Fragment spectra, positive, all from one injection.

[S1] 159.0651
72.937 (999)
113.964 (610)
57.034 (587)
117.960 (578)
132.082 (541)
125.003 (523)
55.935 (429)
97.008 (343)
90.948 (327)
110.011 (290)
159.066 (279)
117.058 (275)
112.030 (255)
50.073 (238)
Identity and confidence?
Ion formula probably C7H11O4+. This scan alone may not settle the call. It comes off at 113 s.

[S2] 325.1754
325.175 (999) C16H25N2O5+ precursor
207.112 (450) C11H15N2O2+
120.003 (42)
216.903 (41)
What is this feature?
Ion C16H25N2O5+, likely [M+H]+ of C16H24N2O5; structure open. This scan alone may not settle the call. (p = 0.78). It comes off at 115 s.
Candidates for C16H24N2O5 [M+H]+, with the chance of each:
- COc1ccnc(N(CCCCC(=O)O)C(=O)OC(C)(C)C)c1, p=0.10
- other, p=0.90

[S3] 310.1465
310.145 (999) C16H24NO3S+ precursor
146.027 (824) C5H8NO2S+
100.021 (121) C4H6NS+
79.045 (53)
82.084 (49)
52.028 (49)
92.941 (48)
57.057 (40)
Best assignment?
Ion formula probably C16H24NO3S+. This scan alone may not settle the call. (p = 0.80). It comes off at 115 s.
Candidates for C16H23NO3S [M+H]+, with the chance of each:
- CCC(C)(C)c1ccc(OCC2NC(C(=O)O)CS2)cc1, p=0.24
- Cc1ccc(C(C)(C)C)c(OCC2NC(C(=O)O)CS2)c1, p=0.07
- other, p=0.69

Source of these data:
Sample origin: Rattus
Acquired on: Q Exactive
Preparation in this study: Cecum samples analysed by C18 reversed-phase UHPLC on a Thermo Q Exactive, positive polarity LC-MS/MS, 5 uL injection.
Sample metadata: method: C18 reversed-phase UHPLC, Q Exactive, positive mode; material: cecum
Data set: SEED - Rat Cecum
Keywords: SEED, CMI, rat, cecum
MassIVE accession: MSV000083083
